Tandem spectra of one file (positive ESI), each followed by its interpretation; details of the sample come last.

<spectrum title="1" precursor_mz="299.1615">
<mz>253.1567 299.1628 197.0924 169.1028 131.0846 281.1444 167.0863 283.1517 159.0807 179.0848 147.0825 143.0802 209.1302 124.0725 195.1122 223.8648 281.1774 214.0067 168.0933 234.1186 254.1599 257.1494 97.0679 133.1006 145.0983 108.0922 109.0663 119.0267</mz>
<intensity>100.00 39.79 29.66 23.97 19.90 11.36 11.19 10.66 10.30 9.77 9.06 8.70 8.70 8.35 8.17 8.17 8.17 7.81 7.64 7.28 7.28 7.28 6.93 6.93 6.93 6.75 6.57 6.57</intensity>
<assignment>"C18H21O+" "C19H23O3+ (precursor)" "" "" "C10H11+" "" "C13H11+" "" "C11H11O+" "C14H11+" "" "" "C16H17+" "" "" "" "" "" "" "" "" "" "" "C10H13+" "" "" "" ""</assignment>
</spectrum>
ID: Ion formula probably C19H23O3+. Estimated probability 0.59. Eluted at 3.7 min.

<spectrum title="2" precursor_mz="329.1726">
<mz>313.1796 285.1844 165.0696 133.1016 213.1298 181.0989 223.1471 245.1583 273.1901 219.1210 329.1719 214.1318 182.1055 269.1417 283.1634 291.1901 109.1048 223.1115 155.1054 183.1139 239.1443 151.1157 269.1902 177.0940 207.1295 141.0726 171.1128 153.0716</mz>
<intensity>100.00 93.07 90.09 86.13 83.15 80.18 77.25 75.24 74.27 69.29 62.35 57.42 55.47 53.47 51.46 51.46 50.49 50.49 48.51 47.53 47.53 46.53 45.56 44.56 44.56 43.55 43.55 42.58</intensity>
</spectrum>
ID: Ion formula probably C20H25O4+. Much of the strong signal is not assigned to this ion. Eluted at 3.8 min.

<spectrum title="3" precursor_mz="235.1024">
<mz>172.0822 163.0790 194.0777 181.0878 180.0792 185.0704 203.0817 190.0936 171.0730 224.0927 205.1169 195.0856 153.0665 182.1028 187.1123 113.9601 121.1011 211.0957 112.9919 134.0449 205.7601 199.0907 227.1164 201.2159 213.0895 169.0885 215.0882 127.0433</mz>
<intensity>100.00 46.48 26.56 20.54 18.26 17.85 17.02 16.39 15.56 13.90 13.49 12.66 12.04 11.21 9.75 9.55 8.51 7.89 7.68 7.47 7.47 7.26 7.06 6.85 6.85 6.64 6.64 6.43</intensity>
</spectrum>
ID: No formula scored well. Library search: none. Eluted at 4.0 min.

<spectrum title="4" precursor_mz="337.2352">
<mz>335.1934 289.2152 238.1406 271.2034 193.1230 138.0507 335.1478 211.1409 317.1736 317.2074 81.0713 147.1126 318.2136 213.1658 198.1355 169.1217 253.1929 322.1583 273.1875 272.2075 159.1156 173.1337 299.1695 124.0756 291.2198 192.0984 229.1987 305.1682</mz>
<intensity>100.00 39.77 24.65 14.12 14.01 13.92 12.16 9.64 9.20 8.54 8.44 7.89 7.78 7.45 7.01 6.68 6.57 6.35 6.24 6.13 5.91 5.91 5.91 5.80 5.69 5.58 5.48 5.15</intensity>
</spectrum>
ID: Ion formula probably C20H33O4+. Much of the strong signal is not assigned to this ion. Eluted at 4.0 min.

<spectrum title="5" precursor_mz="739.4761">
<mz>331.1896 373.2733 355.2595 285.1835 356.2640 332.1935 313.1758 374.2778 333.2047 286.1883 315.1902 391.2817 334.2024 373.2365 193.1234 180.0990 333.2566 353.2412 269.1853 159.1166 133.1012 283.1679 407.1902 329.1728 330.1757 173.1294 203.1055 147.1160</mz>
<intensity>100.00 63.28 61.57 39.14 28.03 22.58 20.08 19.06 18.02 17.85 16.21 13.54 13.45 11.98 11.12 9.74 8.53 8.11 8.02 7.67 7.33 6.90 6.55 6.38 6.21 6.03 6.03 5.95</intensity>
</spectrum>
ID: By mass alone: 159.1166 C12H15+, 133.1012 C10H13+. No formula scored well. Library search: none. Eluted at 5.1 min.

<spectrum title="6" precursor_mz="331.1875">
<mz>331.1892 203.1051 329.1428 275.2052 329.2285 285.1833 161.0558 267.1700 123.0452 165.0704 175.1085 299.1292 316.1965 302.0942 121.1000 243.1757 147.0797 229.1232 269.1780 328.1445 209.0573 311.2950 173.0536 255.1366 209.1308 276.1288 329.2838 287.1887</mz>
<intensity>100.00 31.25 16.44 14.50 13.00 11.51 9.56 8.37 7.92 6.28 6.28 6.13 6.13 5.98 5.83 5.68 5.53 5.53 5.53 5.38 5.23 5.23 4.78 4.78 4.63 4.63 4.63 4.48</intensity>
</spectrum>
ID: Ion formula C20H27O4+; adduct and structure open. This scan alone may not settle the call. Eluted at 5.4 min.

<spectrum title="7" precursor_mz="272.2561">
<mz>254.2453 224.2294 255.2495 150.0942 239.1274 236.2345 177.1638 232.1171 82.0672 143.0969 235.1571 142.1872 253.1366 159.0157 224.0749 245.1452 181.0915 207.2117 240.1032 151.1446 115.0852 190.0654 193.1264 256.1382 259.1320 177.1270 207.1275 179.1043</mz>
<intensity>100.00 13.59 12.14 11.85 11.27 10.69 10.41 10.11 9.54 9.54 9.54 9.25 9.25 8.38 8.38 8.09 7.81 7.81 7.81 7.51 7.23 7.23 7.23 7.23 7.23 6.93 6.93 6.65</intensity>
<assignment>"C16H32NO+" "" "" "" "" "C16H30N+" "C13H21+" "" "" "" "" "" "" "" "" "" "" "C15H27+" "" "" "" "" "" "" "" "" "" ""</assignment>
</spectrum>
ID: Ion formula probably C16H34NO2+. Estimated probability 0.83. Eluted at 6.0 min.

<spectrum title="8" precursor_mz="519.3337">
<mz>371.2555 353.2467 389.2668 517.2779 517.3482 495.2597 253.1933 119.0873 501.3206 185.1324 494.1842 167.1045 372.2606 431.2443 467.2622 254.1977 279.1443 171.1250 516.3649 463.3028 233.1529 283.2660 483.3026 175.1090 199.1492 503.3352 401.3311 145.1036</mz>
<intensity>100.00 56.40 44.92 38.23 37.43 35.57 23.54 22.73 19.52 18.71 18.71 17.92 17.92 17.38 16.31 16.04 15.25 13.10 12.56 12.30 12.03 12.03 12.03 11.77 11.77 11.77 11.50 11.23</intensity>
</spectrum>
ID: Ion formula C30H47O7+; adduct and structure open. This scan alone may not settle the call. Eluted at 6.0 min.

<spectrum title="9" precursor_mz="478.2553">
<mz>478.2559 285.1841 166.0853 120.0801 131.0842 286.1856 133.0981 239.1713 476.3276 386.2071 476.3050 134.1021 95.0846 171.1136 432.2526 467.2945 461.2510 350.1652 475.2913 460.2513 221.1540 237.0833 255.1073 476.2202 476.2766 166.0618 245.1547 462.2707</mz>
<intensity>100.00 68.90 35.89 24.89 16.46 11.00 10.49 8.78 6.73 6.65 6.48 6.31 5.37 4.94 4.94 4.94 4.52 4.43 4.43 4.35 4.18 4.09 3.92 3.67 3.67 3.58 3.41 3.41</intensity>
<assignment>"C29H36NO5+ (precursor)" "C19H25O2+" "C9H12NO2+" "C8H10N+" "C10H11+" "" "" "" "" "" "" "" "C7H11+" "" "C28H34NO3+" "" "" "" "" "C29H34NO4+" "C14H21O2+" "" "" "" "" "" "C16H21O2+" ""</assignment>
</spectrum>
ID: Ion formula probably C29H36NO5+. Estimated probability 0.61. Eluted at 6.3 min.

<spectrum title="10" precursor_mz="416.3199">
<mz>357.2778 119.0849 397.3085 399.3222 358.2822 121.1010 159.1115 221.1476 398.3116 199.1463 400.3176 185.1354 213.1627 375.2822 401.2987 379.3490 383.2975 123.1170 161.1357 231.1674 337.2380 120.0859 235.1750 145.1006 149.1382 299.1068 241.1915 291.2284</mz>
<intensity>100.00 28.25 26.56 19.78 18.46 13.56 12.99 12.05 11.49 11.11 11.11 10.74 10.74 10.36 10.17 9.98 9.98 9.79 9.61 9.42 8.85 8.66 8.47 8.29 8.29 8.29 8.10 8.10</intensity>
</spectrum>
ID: By mass alone: 149.1382 C5H17N4O+, 123.1170 C9H15+, 121.1010 C9H13+. Ranked ion formulas (unconfirmed): C23H46NO3S+ 0.20. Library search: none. Eluted at 6.8 min.

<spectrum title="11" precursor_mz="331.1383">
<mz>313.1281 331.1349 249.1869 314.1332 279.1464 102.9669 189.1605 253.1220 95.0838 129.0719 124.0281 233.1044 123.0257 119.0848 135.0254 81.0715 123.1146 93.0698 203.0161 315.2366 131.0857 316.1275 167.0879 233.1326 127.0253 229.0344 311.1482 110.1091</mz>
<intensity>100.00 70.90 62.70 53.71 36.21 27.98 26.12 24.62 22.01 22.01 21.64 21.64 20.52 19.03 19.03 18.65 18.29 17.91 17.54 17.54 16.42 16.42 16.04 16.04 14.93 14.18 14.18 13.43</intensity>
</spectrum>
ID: Mass differences fit H2O to 313.1281. By mass alone: 131.0857 C10H11+, 93.0698 C7H9+. No formula scored well. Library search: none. Eluted at 7.2 min.

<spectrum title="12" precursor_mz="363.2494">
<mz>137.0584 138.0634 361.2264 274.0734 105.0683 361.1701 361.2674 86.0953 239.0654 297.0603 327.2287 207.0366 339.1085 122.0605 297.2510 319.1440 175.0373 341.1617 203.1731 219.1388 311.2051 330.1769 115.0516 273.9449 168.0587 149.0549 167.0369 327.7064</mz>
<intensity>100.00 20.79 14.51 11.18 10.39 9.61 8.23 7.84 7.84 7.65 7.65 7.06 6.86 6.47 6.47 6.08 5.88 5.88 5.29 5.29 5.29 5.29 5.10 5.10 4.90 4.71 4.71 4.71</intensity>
<assignment>"C8H9O2+" "" "" "" "C8H9+" "" "" "" "" "" "C22H31O2+" "" "" "" "" "" "C10H7O3+" "" "" "C14H19O2+" "" "" "" "" "" "" "" ""</assignment>
</spectrum>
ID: Ion formula probably C22H35O4+. This scan alone may not settle the call. Estimated probability 0.79. Eluted at 7.3 min.

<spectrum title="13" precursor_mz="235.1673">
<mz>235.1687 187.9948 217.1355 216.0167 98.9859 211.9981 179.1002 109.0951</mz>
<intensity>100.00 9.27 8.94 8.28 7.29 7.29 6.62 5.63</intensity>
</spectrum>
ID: Ion formula probably C15H23O2+. This scan alone may not settle the call. Eluted at 7.4 min.

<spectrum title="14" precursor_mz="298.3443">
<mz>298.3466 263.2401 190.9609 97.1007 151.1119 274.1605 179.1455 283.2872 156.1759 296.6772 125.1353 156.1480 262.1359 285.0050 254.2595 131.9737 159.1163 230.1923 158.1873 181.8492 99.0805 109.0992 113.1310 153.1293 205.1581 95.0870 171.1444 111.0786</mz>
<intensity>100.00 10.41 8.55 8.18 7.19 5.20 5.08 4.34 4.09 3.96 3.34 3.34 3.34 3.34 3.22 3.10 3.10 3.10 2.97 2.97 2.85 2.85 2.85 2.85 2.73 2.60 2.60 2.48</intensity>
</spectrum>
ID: By mass alone: 113.1310 C8H17+, 97.1007 C7H13+. No formula scored well. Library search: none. Eluted at 7.9 min.

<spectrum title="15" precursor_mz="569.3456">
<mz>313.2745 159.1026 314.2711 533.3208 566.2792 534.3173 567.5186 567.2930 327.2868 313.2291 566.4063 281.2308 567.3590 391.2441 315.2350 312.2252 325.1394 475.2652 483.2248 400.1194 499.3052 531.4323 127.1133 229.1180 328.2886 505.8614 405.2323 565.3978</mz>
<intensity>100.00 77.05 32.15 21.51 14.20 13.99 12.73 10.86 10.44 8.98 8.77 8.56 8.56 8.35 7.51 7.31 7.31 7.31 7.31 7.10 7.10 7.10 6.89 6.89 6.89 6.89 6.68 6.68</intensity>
<assignment>"C19H37O3+" "C8H15O3+" "" "C27H50O8P+" "" "" "" "" "C20H39O3+" "" "" "" "" "" "" "" "C13H26O7P+" "C20H44O10P+" "" "" "C23H48O9P+" "" "" "C8H22O5P+" "" "" "" ""</assignment>
</spectrum>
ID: Ion C27H54O10P+, likely [M+H]+ of C27H53O10P; structure open. This scan alone may not settle the call. Estimated probability 0.77. Eluted at 9.4 min.

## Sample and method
Species: Mus musculus
Instrument: maXis
Study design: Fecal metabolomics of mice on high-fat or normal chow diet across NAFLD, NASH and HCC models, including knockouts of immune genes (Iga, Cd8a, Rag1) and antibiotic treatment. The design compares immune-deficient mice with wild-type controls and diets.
This injection: antibiotics: none; treatment: high-fat diet; health: FVB, NASH driven HCC, no IgA; material: feces; genotype: Iga knockout; time: 5 months; extract: ethanol-water (9:1); method: reverse phase C18, ESI positive, maXis Impact HD; strain: FVB
Study: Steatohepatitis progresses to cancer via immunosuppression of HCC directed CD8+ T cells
